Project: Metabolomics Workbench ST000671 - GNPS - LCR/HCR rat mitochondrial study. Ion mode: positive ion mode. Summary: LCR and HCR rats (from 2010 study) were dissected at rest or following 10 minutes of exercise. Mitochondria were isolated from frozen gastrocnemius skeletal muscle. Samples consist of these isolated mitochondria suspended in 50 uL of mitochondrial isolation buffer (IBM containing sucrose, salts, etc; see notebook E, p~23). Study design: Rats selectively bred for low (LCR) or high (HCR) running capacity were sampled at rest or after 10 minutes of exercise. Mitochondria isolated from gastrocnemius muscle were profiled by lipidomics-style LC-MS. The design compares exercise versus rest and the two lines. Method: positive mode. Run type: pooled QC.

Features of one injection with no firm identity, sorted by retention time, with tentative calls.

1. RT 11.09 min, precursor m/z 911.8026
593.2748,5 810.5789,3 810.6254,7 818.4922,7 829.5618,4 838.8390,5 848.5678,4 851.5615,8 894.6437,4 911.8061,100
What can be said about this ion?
The ion is C57H108NaO6+. This ion alone may not settle the call.

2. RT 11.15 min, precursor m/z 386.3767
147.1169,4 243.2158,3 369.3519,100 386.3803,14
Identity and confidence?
Losses from the precursor: NH3 to 369.3519. Formula candidates: C27H48N+ (score 0.86, explains 46%). If right, neutral C27H47N, [M+H]+. Under C27H48N+: main product ions: 369.3519 C27H45+, 147.1169 C11H15+.

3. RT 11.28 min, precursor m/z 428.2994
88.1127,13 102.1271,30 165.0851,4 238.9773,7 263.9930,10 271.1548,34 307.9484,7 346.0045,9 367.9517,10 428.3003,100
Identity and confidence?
By mass alone: 102.1271 C6H16N+, 88.1127 C5H14N+. Formula candidates: C23H42NO6+ (score 0.10, explains 34%).

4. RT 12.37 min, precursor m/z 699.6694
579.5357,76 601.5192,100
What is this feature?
Reads as inorganic or metal-containing ion.

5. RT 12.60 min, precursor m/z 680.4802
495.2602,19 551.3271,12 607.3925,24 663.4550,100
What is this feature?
[M+NH4]+ of C42H63O4P, probably Tris(2,4-di-tert-butylphenyl)phosphate, CC(C)(C)c1ccc(OP(=O)(Oc2ccc(C(C)(C)C)cc2C(C)(C)C)Oc2ccc(C(C)(C)C)cc2C(C)(C)C)c(C(C)(C)C)c1. Class: Organic phosphoric acids and derivatives.
Candidates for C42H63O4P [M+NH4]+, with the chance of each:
Tris(2,4-di-tert-butylphenyl)phosphate, CC(C)(C)c1ccc(OP(=O)(Oc2ccc(C(C)(C)C)cc2C(C)(C)C)Oc2ccc(C(C)(C)C)cc2C(C)(C)C)c(C(C)(C)C)c1: 0.73
tris(3,5-ditert-butylphenyl) phosphate, CC(C)(C)c1cc(OP(=O)(Oc2cc(C(C)(C)C)cc(C(C)(C)C)c2)Oc2cc(C(C)(C)C)cc(C(C)(C)C)c2)cc(C(C)(C)C)c1: 0.04
none of these: 0.23
Peak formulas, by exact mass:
551.3271 C34H48O4P+
607.3925 C38H56O4P+
663.4550 C42H64O4P+

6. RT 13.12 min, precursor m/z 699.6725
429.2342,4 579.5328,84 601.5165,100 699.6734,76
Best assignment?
Reads as inorganic or metal-containing ion.

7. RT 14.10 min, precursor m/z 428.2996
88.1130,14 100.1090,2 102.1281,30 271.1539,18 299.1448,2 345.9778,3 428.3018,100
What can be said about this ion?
Formula candidates: C23H42NO6+ (score 0.74, explains 75%). Under C23H42NO6+: fragment formulas: 271.1539 C14H23O5+, 102.1281 C6H16N+, 88.1130 C5H14N+.

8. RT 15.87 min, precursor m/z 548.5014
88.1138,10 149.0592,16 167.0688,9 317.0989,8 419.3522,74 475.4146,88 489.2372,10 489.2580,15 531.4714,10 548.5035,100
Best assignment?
Likely Irganox 1076, CCCCCCCCCCCCCCCCCCOC(=O)CCc1cc(C(C)(C)C)c(O)c(C(C)(C)C)c1 or a close isomer (C35H62O3, [M+NH4]+). Class: Fatty Acyls.
Candidates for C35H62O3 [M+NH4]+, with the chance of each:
Irganox 1076, CCCCCCCCCCCCCCCCCCOC(=O)CCc1cc(C(C)(C)C)c(O)c(C(C)(C)C)c1: 0.38
octadecyl 3-(2,3-ditert-butyl-4-hydroxyphenyl)propanoate, CCCCCCCCCCCCCCCCCCOC(=O)CCc1ccc(O)c(C(C)(C)C)c1C(C)(C)C: 0.03
none of these: 0.59
Peak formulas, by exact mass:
149.0592 C9H9O2+
419.3522 C27H47O3+
475.4146 C31H55O3+
548.5035 C35H66NO3+ (precursor)

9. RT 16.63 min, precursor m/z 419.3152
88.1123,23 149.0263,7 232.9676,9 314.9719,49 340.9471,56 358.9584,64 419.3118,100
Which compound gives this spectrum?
Best ion formula, uncertain: C26H43O4+. The call may need more than this one scan.

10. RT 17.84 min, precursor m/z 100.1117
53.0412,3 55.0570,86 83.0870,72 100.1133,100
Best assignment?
The ion is C6H14N+. A better scan would help confirm this.

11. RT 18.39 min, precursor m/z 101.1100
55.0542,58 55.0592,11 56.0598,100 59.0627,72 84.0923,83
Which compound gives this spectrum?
Losses from the precursor: C3H6 to 59.0627.
